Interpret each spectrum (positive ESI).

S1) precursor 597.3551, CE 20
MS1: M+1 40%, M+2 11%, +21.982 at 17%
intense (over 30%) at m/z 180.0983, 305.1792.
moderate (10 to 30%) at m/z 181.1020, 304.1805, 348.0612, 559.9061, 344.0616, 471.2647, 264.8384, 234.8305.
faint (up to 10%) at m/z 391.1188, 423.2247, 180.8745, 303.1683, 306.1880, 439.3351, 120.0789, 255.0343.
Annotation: [M+H]+ of C33H48N4O6; best candidate, uncertain: Stercobilinogen, CCC1C(=O)NC(Cc2[nH]c(Cc3[nH]c(CC4NC(=O)C(C)C4CC)c(C)c3CCC(=O)O)c(CCC(=O)O)c2C)C1C. This scan alone may not settle the call. Estimated probability 0.66. tR 12.2 min.
Ranked candidates for C33H48N4O6 [M+H]+: Stercobilinogen, CCC1C(=O)NC(Cc2[nH]c(Cc3[nH]c(CC4NC(=O)C(C)C4CC)c(C)c3CCC(=O)O)c(CCC(=O)O)c2C)C1C: 66%; not listed: 34%

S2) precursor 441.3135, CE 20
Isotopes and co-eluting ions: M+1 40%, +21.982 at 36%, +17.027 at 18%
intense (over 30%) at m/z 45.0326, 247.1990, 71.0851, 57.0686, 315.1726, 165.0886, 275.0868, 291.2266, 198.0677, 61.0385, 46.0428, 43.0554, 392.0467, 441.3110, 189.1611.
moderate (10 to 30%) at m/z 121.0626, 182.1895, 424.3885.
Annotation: Small ions: 71.0851 C5H11+, 57.0686 C4H9+, 45.0326 C2H5O+, 43.0554 C3H7+. tR 12.2 min.

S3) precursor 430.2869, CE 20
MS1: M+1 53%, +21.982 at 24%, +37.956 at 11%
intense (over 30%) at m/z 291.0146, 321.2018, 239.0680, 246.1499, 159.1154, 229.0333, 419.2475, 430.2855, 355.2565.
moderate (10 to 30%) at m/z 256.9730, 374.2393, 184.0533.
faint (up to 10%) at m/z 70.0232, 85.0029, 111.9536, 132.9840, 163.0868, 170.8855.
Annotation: Ion formula probably C26H40NO4+. This scan alone may not settle the call. Much of the strong signal is not assigned to this ion. tR 12.2 min.

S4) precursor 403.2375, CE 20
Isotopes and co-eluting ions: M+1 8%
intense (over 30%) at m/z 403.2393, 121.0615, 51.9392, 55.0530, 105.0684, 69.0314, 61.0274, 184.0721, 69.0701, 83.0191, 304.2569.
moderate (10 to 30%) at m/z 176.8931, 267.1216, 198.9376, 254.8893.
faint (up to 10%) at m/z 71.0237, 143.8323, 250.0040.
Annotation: Small ions: 71.0237 C2H3N2O+, 69.0701 C5H9+, 61.0274 C2H5O2+, 55.0530 C4H7+. tR 12.2 min.

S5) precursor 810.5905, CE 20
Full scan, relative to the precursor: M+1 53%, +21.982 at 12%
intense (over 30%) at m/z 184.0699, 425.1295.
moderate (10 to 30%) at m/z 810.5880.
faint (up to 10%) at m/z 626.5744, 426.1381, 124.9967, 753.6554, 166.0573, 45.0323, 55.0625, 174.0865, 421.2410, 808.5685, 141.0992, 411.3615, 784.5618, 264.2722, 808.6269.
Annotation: Ion formula probably C46H85NO8P+. This scan alone may not settle the call. Estimated probability 0.74. tR 12.2 min.

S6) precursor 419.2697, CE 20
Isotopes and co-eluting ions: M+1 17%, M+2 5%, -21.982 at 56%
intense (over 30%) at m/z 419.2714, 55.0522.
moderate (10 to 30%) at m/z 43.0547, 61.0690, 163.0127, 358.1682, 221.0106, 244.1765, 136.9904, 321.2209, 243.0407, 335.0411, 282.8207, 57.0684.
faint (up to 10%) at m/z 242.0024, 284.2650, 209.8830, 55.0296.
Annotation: Small ions: 57.0684 C4H9+, 55.0522 C4H7+, 55.0296 C2H3N2+, 43.0547 C3H7+. tR 12.2 min.

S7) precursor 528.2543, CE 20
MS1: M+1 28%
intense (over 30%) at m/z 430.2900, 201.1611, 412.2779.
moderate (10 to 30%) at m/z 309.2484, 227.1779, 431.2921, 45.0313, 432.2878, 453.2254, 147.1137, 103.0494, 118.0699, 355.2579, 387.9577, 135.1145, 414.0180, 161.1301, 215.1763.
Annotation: Ion formula probably C29H38NO8+. This spectrum alone may not be enough to confirm it. tR 12.2 min.

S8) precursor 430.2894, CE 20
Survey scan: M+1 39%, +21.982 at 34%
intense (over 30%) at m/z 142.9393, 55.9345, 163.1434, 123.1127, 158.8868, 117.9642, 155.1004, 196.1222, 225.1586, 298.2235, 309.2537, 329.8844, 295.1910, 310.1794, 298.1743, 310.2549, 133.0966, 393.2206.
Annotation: Ion formula probably C26H40NO4+. This scan alone may not settle the call. Much of the strong signal is not assigned to this ion. tR 12.2 min.

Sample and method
Organism: Homo sapiens
Instrument: Bruker TIMS tof MS
Preparation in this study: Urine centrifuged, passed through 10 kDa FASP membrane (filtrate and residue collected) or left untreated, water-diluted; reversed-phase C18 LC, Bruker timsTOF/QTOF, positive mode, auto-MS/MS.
Run details: material: urine; extract: untreated raw urine; chromatography: Reversed phase; Bruker Intensity Solo 1.8 C18-2 (2.1 × 100 mm 1.8 μm 90 Å); sample source: Urine
Dataset: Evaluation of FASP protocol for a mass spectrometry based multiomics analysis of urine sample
